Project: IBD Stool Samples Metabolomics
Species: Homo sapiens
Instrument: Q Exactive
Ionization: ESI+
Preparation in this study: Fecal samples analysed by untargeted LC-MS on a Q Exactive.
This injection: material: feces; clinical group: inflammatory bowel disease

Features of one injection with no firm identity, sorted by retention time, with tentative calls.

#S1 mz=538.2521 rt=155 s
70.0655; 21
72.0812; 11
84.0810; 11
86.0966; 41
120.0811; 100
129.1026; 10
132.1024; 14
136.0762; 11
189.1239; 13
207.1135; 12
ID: C24H36N5O9+; most likely C24H35N5O9 as [M+H]+. No structure assigned. Class: Polypeptides. Confidence 0.89.
Ranked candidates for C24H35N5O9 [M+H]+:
CC(C)CC(NC(=O)C(CC(=O)O)NC(=O)CNC(=O)C(Cc1ccccc1)NC(=O)C(N)CO)C(=O)O (in silico) (10%)
CCC(C)C(NC(=O)C(CC(=O)O)NC(=O)CNC(=O)C(Cc1ccccc1)NC(=O)C(N)CO)C(=O)O (in silico) (3%)
something else (87%)
Peak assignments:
70.0655 C4H8N+
72.0812 C4H10N+
84.0810 C5H10N+
86.0966 C5H12N+
120.0811 C8H10N+
129.1026 C6H13N2O+
132.1024 C6H14NO2+
136.0762 C8H10NO+
189.1239 C8H17N2O3+
207.1135 C11H15N2O2+

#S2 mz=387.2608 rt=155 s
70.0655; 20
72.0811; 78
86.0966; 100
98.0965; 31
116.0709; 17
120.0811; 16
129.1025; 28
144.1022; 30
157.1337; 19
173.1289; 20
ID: Tentative composition C18H35N4O5+. Confidence 0.76.
Peak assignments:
70.0655 C4H8N+
72.0811 C4H10N+
86.0966 C5H12N+
98.0965 C6H12N+
116.0709 C5H10NO2+
120.0811 C8H10N+
129.1025 C6H13N2O+
144.1022 C7H14NO2+
157.1337 C8H17N2O+
173.1289 C8H17N2O2+

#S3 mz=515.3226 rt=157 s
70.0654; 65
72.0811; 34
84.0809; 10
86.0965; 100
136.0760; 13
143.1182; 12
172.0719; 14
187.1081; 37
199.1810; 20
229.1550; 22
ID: By mass alone: 172.0719 C6H10N3O3+, 143.1182 C7H15N2O+, 136.0760 C8H10NO+, 86.0965 C5H12N+, 84.0809 C5H10N+, 72.0811 C4H10N+, 70.0654 C4H8N+. Often a marker: 86.0965 (leucine or isoleucine immonium), 70.0654 (proline immonium); isomers are possible. Formula candidates: C28H43N4O5+, score 0.13. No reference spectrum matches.

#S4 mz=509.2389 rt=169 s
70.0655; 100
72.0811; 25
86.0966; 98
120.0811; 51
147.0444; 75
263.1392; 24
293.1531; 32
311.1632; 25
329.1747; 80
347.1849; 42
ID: Neutral losses: C6H12O6 to 329.1747. By mass alone: 120.0811 C8H10N+, 86.0966 C5H12N+, 72.0811 C4H10N+, 70.0655 C4H8N+. Often a marker: 120.0811 (phenylalanine immonium), 86.0966 (leucine or isoleucine immonium), 70.0655 (proline immonium); isomers are possible. No confident formula. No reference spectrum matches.

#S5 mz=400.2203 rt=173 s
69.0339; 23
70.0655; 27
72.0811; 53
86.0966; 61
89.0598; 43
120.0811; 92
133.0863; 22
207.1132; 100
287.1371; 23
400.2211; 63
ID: C20H31N3NaO4+; most likely C20H31N3O4 as [M+Na]+. No structure assigned. Confidence 0.87.
Peak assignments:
69.0339 C4H5O+
70.0655 C4H8N+
72.0811 C4H10N+
86.0966 C5H12N+
120.0811 C8H10N+
207.1132 C11H15N2O2+
287.1371 C14H20N2NaO3+
400.2211 C20H31N3NaO4+ precursor

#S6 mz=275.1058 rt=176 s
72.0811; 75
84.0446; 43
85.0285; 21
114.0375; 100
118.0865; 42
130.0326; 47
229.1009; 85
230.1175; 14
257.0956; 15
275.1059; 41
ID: C11H19N2O4S+; most likely C11H18N2O4S as [M+H]+. No structure assigned. Class: Carboxylic acids and derivatives. Confidence 0.82.
Peak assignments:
72.0811 C4H10N+
84.0446 C4H6NO+
85.0285 C4H5O2+
114.0375 C5H8NS+
118.0865 C5H12NO2+
130.0326 C5H8NOS+
229.1009 C10H17N2O2S+ loss of CH2O2
257.0956 C11H17N2O3S+ loss of H2O
275.1059 C11H19N2O4S+ precursor

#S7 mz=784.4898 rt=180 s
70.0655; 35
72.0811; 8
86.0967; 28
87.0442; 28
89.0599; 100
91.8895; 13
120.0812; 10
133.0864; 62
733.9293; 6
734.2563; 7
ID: Tentative composition C34H74NO18+. Class: Organooxygen compounds. Confidence 0.81.
Peak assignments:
87.0442 C4H7O2+
89.0599 C4H9O2+
133.0864 C6H13O3+

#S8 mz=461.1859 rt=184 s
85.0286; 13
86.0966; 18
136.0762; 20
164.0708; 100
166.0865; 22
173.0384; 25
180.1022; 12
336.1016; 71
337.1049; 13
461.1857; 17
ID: Formula candidates: C22H29N4O5S+, score 0.68. If right, neutral C22H28N4O5S, [M+H]+. If C22H29N4O5S+: main product ions: 336.1016 C15H18N3O4S+, 180.1022 C10H14NO2+, 166.0865 C9H12NO2+, 164.0708 C9H10NO2+, 136.0762 C8H10NO+, 86.0966 C5H12N+, 85.0286 C4H5O2+. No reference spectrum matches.

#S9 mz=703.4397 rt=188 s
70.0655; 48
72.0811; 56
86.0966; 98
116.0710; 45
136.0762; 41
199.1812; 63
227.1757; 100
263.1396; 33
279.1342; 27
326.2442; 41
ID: C36H59N6O8+; most likely C36H58N6O8 as [M+H]+. No structure assigned. Class: Carboxylic acids and derivatives. Confidence 0.90.
Ranked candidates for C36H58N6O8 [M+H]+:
CC(C)CC(N)C(=O)NC(CC(C)C)C(=O)NC(C(=O)NC(C(=O)NC(Cc1ccc(O)cc1)C(=O)N1CCCC1C(=O)O)C(C)C)C(C)C (in silico) (14%)
something else (86%)
Peak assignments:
70.0655 C4H8N+
72.0811 C4H10N+
86.0966 C5H12N+
116.0710 C5H10NO2+
136.0762 C8H10NO+
199.1812 C11H23N2O+
227.1757 C12H23N2O2+
263.1396 C14H19N2O3+
279.1342 C14H19N2O4+
326.2442 C17H32N3O3+

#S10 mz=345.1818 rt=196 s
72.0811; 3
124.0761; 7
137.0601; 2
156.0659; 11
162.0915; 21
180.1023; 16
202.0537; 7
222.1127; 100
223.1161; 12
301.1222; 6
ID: Tentative composition C19H25N2O4+. Possibly formed in the source. Confidence 0.74.
Peak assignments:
124.0761 C7H10NO+
156.0659 C7H10NO3+
162.0915 C10H12NO+
180.1023 C10H14NO2+
222.1127 C12H16NO3+

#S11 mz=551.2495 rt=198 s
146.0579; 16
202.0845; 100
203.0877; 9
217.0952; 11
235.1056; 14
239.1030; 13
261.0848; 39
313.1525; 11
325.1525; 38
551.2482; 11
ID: No confident formula. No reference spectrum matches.

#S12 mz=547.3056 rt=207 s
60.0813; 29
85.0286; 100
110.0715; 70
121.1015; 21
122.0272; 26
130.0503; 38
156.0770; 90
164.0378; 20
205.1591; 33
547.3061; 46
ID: By mass alone: 156.0770 C6H10N3O2+, 130.0503 C5H8NO3+, 121.1015 C9H13+, 110.0715 C5H8N3+, 85.0286 C4H5O2+, 60.0813 C3H10N+. Often a marker: 110.0715 (histidine immonium), 85.0286 (the acylcarnitine marker); isomers are possible. No confident formula. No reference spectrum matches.

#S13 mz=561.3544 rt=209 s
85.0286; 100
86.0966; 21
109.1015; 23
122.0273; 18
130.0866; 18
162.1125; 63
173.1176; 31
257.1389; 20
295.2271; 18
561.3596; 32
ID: Formula candidates: C31H49N2O7+, score 0.74. If C31H49N2O7+: fragment formulas: 295.2271 C18H31O3+, 257.1389 C13H21O5+, 173.1176 C9H17O3+, 162.1125 C7H16NO3+, 130.0866 C6H12NO2+, 109.1015 C8H13+, 86.0966 C5H12N+, 85.0286 C4H5O2+. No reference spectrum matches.

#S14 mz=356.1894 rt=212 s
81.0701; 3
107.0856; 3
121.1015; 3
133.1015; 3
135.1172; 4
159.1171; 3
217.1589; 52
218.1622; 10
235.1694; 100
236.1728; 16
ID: Tentative composition C18H30NO4S+. Confidence 0.82.
Peak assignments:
217.1589 C15H21O+
235.1694 C15H23O2+

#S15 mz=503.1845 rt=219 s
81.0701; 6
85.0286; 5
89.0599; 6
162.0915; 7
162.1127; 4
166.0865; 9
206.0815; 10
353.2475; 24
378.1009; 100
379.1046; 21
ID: By mass alone: 89.0599 C4H9O2+, 85.0286 C4H5O2+, 81.0701 C6H9+. No confident formula. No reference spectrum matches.

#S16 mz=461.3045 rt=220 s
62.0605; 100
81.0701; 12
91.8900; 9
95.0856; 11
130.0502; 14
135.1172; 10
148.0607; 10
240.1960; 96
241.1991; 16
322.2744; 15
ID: By mass alone: 148.0607 C5H10NO4+, 135.1172 C10H15+, 130.0502 C5H8NO3+, 95.0856 C7H11+, 81.0701 C6H9+, 62.0605 C2H8NO+. Formula candidates: C23H45N2O5S+, score 0.40. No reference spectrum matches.

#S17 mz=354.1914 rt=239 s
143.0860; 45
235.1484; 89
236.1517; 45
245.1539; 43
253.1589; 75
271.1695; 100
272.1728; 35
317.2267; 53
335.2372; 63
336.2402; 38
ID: By mass alone: 143.0860 C11H11+. Formula candidates: C18H28NO6+, score 0.09. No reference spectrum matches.

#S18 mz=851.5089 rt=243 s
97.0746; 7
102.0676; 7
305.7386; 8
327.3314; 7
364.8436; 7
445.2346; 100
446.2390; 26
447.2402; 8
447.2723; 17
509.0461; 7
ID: Tentative composition C48H76KO10+. Another ion of the same compound would help confirm this. Confidence 0.87.
Peak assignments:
445.2346 C24H38KO5+
447.2723 C21H44KO7+

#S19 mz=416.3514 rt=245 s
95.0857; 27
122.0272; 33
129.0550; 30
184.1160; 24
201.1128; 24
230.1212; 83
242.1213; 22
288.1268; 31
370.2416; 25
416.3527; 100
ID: Composition C27H46NO2+; not identified further. Confidence 1.00.
Peak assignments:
95.0857 C7H11+
416.3527 C27H46NO2+ precursor

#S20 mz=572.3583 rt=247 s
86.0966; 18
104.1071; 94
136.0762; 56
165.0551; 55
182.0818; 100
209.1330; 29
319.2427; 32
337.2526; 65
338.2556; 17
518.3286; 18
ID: [M+H]+ of C33H49NO7; probably Tyr-CA, CC(CCC(=O)NC(Cc1ccc(O)cc1)C(=O)O)C1CCC2C3C(O)CC4CC(O)CCC4(C)C3CC(O)C12C or a near isomer. Class: Steroids and steroid derivatives. Confidence 0.83.
Ranked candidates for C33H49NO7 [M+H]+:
Tyr-CA, CC(CCC(=O)NC(Cc1ccc(O)cc1)C(=O)O)C1CCC2C3C(O)CC4CC(O)CCC4(C)C3CC(O)C12C (34%)
something else (66%)
Peak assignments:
86.0966 C5H12N+
104.1071 C5H14NO+
136.0762 C8H10NO+
165.0551 C9H9O3+
182.0818 C9H12NO3+
209.1330 C16H17+
319.2427 C24H31+
337.2526 C24H33O+
518.3286 C33H44NO4+ loss of 3 H2O

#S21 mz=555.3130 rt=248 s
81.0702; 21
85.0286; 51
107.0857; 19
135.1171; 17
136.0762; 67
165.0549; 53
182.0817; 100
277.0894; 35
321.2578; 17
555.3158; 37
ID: By mass alone: 136.0762 C8H10NO+, 135.1171 C10H15+, 107.0857 C8H11+, 85.0286 C4H5O2+, 81.0702 C6H9+. Often a marker: 136.0762 (tyrosine immonium); isomers are possible. No confident formula. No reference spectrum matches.

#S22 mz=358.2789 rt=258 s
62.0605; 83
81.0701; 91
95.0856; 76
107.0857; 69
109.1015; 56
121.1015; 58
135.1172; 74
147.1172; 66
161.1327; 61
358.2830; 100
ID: By mass alone: 147.1172 C11H15+, 135.1172 C10H15+, 121.1015 C9H13+, 109.1015 C8H13+, 107.0857 C8H11+, 95.0856 C7H11+, 81.0701 C6H9+, 62.0605 C2H8NO+. Formula candidates: C20H40NO2S+, score 0.21. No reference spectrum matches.

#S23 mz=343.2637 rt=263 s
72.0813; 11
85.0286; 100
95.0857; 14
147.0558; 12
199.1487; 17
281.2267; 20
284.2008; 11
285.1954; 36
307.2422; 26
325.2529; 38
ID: Neutral losses: H2O to 325.2529, 2 H2O to 307.2422. By mass alone: 95.0857 C7H11+, 85.0286 C4H5O2+, 72.0813 C4H10N+. No confident formula. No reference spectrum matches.

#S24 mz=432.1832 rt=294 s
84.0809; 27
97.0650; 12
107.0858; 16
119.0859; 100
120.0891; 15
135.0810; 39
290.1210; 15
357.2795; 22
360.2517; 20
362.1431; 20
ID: By mass alone: 135.0810 C9H11O+, 119.0859 C9H11+, 107.0858 C8H11+, 97.0650 C6H9O+, 84.0809 C5H10N+. Often a marker: 84.0809 (lysine or pipecolate immonium); isomers are possible. Formula candidates: C14H30N3O12+, score 0.44. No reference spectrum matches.

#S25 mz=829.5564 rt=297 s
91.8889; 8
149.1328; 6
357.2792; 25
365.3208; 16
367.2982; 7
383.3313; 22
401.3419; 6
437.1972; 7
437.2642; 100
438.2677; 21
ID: By mass alone: 149.1328 C11H17+. No confident formula. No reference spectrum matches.

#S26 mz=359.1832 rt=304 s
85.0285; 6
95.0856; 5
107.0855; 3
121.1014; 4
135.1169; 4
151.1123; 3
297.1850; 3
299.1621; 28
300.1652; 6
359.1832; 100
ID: C19H28NaO5+; most likely C19H28O5 as [M+Na]+. No structure assigned. Confidence 0.71.
Peak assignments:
85.0285 C4H5O2+
95.0856 C7H11+
107.0855 C8H11+
121.1014 C9H13+
135.1169 C10H15+
151.1123 C10H15O+
299.1621 C17H24NaO3+ loss of C2H4O2
359.1832 C19H28NaO5+ precursor

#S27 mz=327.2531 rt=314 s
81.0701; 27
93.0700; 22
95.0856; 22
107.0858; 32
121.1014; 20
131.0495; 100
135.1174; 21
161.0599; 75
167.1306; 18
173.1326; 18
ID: C19H35O4+; most likely C19H34O4 as [M+H]+. No structure assigned. Confidence 0.71.
Peak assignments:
81.0701 C6H9+
93.0700 C7H9+
95.0856 C7H11+
107.0858 C8H11+
121.1014 C9H13+
131.0495 C9H7O+
135.1174 C10H15+
173.1326 C13H17+

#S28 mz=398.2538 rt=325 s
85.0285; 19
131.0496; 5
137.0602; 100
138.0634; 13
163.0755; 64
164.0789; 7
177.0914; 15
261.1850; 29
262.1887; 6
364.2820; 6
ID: [M+NH4]+ of C21H32O6; a weak lead is Diacetoxy-6-gingerdiol, CCCCCC(CC(CCc1ccc(O)c(OC)c1)OC(C)=O)OC(C)=O or something close to it. Confidence 0.62.
Ranked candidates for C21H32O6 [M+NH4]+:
Diacetoxy-6-gingerdiol, CCCCCC(CC(CCc1ccc(O)c(OC)c1)OC(C)=O)OC(C)=O (62%)
something else (38%)
Peak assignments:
85.0285 C4H5O2+
131.0496 C9H7O+
137.0602 C8H9O2+
163.0755 C10H11O2+
177.0914 C11H13O2+
261.1850 C17H25O2+

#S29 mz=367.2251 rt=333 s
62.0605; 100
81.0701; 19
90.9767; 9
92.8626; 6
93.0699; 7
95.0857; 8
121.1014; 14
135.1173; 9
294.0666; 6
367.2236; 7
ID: Composition C19H36KO4+; not identified further. Another ion of the same compound would help confirm this. Some main peaks are unassigned, so the spectrum may be mixed.

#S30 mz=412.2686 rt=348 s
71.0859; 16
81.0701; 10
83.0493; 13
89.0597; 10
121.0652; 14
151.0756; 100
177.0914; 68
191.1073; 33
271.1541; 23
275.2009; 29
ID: [M+NH4]+ of C22H34O6; probably CCCCCC(CC(CCc1ccc(OC)c(OC)c1)OC(C)=O)OC(C)=O or a near isomer. Confidence 0.72.
Ranked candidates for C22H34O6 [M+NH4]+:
CCCCCC(CC(CCc1ccc(OC)c(OC)c1)OC(C)=O)OC(C)=O (72%)
something else (28%)
Peak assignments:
71.0859 C5H11+
81.0701 C6H9+
83.0493 C5H7O+
121.0652 C8H9O+
151.0756 C9H11O2+
177.0914 C11H13O2+
191.1073 C12H15O2+
271.1541 C14H23O5+
275.2009 C18H27O2+

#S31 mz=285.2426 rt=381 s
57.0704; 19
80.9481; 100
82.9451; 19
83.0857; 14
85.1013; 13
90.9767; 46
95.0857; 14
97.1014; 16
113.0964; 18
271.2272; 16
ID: Composition C17H33O3+; not identified further. Some main peaks are unassigned, so the spectrum may be mixed.

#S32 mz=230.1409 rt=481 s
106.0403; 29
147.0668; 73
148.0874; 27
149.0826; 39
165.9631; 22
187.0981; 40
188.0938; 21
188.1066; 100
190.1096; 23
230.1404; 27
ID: Tentative composition C12H16N5+. A better scan would help confirm this. Confidence 0.73.
Peak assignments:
106.0403 C5H4N3+
147.0668 C7H7N4+ loss of C5H9N
148.0874 C8H10N3+ loss of C4H6N2
149.0826 C7H9N4+ loss of C5H7N
187.0981 C10H11N4+ loss of C2H5N
188.0938 C9H10N5+ loss of C3H6
188.1066 C10H12N4+•
230.1404 C12H16N5+ precursor
